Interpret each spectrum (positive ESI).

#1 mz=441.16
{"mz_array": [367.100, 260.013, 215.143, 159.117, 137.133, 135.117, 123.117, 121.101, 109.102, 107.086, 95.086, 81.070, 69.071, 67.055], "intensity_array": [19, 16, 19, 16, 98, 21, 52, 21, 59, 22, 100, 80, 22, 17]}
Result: By mass alone: 159.117 C12H15+, 137.133 C10H17+, 135.117 C10H15+, 123.117 C9H15+, 109.102 C8H13+, 107.086 C8H11+, 95.086 C7H11+, 81.070 C6H9+, 69.071 C5H9+. Elutes at 311 s.

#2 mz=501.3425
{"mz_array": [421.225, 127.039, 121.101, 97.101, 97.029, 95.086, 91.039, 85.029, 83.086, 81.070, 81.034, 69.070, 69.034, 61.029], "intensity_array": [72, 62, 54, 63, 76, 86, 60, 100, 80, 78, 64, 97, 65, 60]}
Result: By mass alone: 127.039 C6H7O3+, 97.101 C7H13+, 97.029 C5H5O2+, 95.086 C7H11+, 91.039 C3H7O3+, 85.029 C4H5O2+, 83.086 C6H11+, 81.070 C6H9+, 81.034 C5H5O+, 69.070 C5H9+, 69.034 C4H5O+, 61.029 C2H5O2+. Elutes at 402 s.

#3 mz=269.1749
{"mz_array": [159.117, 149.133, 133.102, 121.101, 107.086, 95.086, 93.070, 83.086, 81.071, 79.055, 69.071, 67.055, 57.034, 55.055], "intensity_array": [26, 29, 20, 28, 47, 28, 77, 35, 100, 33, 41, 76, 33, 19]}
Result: By mass alone: 149.133 C11H17+, 133.102 C10H13+, 107.086 C8H11+, 95.086 C7H11+, 93.070 C7H9+, 83.086 C6H11+, 79.055 C6H7+. Elutes at 327 s.

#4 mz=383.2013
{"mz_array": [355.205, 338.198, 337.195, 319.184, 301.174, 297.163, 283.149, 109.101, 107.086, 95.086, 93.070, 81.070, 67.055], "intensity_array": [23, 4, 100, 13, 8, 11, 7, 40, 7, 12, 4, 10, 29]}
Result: By mass alone: 109.101 C8H13+, 107.086 C8H11+, 95.086 C7H11+, 81.070 C6H9+, 67.055 C5H7+. Elutes at 273 s.

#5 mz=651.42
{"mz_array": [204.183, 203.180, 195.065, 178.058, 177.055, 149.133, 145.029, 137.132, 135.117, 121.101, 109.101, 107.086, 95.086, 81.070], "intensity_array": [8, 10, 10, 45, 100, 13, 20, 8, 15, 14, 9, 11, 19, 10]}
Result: By mass alone: 149.133 C11H17+, 137.132 C10H17+, 135.117 C10H15+, 109.101 C8H13+, 107.086 C8H11+, 95.086 C7H11+, 81.070 C6H9+. Elutes at 390 s.

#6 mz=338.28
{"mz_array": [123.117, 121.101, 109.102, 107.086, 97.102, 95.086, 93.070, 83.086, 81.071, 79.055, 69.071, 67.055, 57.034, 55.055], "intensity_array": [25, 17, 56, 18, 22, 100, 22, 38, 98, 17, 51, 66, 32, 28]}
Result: By mass alone: 123.117 C9H15+, 109.102 C8H13+, 107.086 C8H11+, 97.102 C7H13+, 95.086 C7H11+, 93.070 C7H9+, 83.086 C6H11+, 81.071 C6H9+, 79.055 C6H7+. Elutes at 339 s.

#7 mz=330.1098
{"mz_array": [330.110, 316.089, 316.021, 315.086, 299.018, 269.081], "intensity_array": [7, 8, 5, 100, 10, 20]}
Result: Reads as metal adduct ion. Elutes at 177 s.

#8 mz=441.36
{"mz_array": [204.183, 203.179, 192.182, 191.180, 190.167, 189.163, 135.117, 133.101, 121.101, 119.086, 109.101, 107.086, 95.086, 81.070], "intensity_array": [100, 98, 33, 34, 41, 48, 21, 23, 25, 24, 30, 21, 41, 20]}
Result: By mass alone: 135.117 C10H15+, 133.101 C10H13+, 119.086 C9H11+, 109.101 C8H13+, 107.086 C8H11+, 95.086 C7H11+, 81.070 C6H9+. Elutes at 247 s.

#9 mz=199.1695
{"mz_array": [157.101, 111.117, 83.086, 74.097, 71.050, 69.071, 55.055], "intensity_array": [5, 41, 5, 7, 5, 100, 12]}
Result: By mass alone: 111.117 C8H15+, 69.071 C5H9+. Elutes at 391 s.

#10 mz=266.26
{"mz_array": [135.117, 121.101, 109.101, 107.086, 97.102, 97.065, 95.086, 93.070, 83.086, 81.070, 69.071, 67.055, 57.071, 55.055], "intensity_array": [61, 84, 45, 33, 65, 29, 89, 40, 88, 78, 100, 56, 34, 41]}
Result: By mass alone: 135.117 C10H15+, 109.101 C8H13+, 107.086 C8H11+, 97.102 C7H13+, 95.086 C7H11+, 93.070 C7H9+, 83.086 C6H11+, 81.070 C6H9+, 69.071 C5H9+, 67.055 C5H7+. Elutes at 368 s.

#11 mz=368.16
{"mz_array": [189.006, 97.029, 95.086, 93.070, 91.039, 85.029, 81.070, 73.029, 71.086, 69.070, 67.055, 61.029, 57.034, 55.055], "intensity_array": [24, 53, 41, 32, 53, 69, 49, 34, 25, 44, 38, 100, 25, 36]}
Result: By mass alone: 97.029 C5H5O2+, 95.086 C7H11+, 93.070 C7H9+, 91.039 C3H7O3+, 85.029 C4H5O2+, 81.070 C6H9+, 73.029 C3H5O2+, 71.086 C5H11+, 69.070 C5H9+, 67.055 C5H7+, 57.034 C3H5O+, 55.055 C4H7+. Elutes at 330 s.

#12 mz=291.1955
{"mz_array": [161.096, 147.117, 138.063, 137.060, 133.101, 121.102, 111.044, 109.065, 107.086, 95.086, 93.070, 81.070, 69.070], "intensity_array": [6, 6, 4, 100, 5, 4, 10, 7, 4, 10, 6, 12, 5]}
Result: By mass alone: 161.096 C11H13O+, 147.117 C11H15+, 133.101 C10H13+, 111.044 C6H7O2+, 109.065 C7H9O+, 95.086 C7H11+, 93.070 C7H9+, 81.070 C6H9+, 69.070 C5H9+. Elutes at 381 s.

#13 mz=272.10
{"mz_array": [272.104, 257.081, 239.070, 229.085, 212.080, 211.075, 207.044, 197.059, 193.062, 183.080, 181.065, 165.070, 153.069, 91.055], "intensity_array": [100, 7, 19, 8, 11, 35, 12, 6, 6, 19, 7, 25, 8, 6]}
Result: Best ion formula, uncertain: C16H15O4+. The selected precursor is its M+1 isotope peak. Elutes at 214 s.

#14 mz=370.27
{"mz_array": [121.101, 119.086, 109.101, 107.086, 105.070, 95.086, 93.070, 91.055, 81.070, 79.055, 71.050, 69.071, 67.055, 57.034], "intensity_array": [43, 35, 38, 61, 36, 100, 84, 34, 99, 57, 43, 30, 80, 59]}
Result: By mass alone: 119.086 C9H11+, 109.101 C8H13+, 107.086 C8H11+, 105.070 C8H9+, 95.086 C7H11+, 93.070 C7H9+, 91.055 C7H7+, 81.070 C6H9+, 79.055 C6H7+, 71.050 C4H7O+, 69.071 C5H9+, 67.055 C5H7+. Commonly read as 91.055 (benzyl or tropylium), though other structures fit. Elutes at 251 s.

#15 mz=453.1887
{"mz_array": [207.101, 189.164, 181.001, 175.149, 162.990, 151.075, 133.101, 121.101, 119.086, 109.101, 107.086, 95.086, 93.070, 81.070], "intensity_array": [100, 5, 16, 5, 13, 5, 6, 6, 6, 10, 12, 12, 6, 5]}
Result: By mass alone: 133.101 C10H13+, 119.086 C9H11+, 109.101 C8H13+, 107.086 C8H11+, 95.086 C7H11+, 93.070 C7H9+, 81.070 C6H9+. Elutes at 380 s.

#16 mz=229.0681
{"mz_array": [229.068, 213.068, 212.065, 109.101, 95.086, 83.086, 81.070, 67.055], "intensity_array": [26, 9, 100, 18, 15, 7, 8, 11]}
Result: By mass alone: 67.055 C5H7+. Elutes at 232 s.

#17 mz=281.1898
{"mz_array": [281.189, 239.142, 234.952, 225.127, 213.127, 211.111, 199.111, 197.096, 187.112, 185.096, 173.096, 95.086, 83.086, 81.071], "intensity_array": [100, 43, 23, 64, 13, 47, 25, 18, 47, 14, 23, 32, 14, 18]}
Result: By mass alone: 95.086 C7H11+, 83.086 C6H11+, 81.071 C6H9+. Elutes at 237 s.

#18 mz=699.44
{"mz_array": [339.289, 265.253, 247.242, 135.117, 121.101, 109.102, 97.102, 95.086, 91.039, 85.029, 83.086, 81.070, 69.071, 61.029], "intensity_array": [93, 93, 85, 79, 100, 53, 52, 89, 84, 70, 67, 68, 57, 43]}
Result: By mass alone: 135.117 C10H15+, 109.102 C8H13+, 97.102 C7H13+, 95.086 C7H11+, 91.039 C3H7O3+, 85.029 C4H5O2+, 83.086 C6H11+, 81.070 C6H9+, 69.071 C5H9+. Elutes at 368 s.

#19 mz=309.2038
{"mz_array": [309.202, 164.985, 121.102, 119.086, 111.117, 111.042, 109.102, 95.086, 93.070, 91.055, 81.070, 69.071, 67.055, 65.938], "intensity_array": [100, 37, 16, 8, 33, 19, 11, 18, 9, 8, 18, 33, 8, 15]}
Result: By mass alone: 111.117 C8H15+, 109.102 C8H13+, 95.086 C7H11+, 93.070 C7H9+, 91.055 C7H7+, 81.070 C6H9+, 69.071 C5H9+. Commonly read as 91.055 (benzyl or tropylium), though other structures fit. Elutes at 391 s.

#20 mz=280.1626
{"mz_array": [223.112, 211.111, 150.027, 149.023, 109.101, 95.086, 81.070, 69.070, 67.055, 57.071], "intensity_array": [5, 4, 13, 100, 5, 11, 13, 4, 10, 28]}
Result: Ion C16H23O4+, likely [M+H]+ of C16H22O4; structure open. The selected precursor is its M+1 isotope peak. Elutes at 362 s.

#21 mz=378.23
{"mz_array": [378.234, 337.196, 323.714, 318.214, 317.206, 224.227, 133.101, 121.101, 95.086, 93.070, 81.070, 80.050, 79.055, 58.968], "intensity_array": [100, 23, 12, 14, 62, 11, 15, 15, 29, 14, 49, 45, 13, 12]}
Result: By mass alone: 133.101 C10H13+, 95.086 C7H11+, 93.070 C7H9+, 81.070 C6H9+, 80.050 C5H6N+, 79.055 C6H7+. Elutes at 304 s.

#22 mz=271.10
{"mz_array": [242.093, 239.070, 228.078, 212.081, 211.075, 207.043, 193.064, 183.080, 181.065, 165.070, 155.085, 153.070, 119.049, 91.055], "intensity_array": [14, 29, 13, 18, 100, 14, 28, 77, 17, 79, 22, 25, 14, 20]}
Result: By mass alone: 155.085 C12H11+, 91.055 C7H7+. Commonly read as 91.055 (benzyl or tropylium), though other structures fit. Elutes at 214 s.

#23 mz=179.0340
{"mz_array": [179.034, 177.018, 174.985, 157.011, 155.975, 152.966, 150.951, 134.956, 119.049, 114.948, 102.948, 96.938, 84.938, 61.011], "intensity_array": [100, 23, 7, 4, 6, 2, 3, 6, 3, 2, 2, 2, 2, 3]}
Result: Unassigned. Elutes at 301 s.

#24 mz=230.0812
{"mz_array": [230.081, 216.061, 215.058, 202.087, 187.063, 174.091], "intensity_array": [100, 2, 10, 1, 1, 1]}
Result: Unknown. Elutes at 217 s.

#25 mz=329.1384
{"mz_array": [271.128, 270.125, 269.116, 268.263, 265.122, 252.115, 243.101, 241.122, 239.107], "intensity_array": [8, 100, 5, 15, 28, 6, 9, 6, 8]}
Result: Not annotated. Elutes at 300 s.

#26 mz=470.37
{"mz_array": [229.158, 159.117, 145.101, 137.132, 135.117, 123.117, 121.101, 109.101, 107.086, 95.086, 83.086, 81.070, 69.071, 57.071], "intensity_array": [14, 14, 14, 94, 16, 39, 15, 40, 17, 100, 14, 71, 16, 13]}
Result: Best ion formula, uncertain: C31H49O3+. The selected precursor is its M+1 isotope peak. Elutes at 394 s.

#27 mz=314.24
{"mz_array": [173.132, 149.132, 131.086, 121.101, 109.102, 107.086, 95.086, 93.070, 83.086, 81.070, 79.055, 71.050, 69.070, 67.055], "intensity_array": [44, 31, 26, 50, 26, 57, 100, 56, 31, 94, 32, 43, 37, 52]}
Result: By mass alone: 109.102 C8H13+, 107.086 C8H11+, 95.086 C7H11+, 93.070 C7H9+, 83.086 C6H11+, 81.070 C6H9+, 79.055 C6H7+, 71.050 C4H7O+, 69.070 C5H9+, 67.055 C5H7+. Elutes at 272 s.

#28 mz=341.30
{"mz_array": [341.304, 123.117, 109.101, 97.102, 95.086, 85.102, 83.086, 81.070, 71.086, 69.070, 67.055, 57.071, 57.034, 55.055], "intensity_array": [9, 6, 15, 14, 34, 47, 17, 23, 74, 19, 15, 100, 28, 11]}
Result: By mass alone: 123.117 C9H15+, 109.101 C8H13+, 97.102 C7H13+, 95.086 C7H11+, 85.102 C6H13+, 83.086 C6H11+, 81.070 C6H9+, 71.086 C5H11+, 69.070 C5H9+, 67.055 C5H7+. Elutes at 403 s.

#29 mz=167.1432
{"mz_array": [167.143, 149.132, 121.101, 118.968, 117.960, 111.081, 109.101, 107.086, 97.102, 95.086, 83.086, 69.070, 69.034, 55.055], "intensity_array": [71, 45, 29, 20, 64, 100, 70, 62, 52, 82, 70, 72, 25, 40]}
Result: By mass alone: 149.132 C11H17+, 111.081 C7H11O+, 109.101 C8H13+, 107.086 C8H11+, 97.102 C7H13+, 95.086 C7H11+, 83.086 C6H11+, 69.070 C5H9+, 69.034 C4H5O+. Elutes at 415 s.

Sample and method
Organism: Euphorbiaceae
Acquired on: Q-Exactive Plus
Preparation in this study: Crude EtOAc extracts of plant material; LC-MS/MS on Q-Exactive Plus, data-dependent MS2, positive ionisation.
Extract: ethyl acetate
Material: plant crude extract
Method: Q-Exactive Plus, ddMS2, positive mode
Setting: New Caledonia
Title: New Caledonian Euphorbiaceae part2
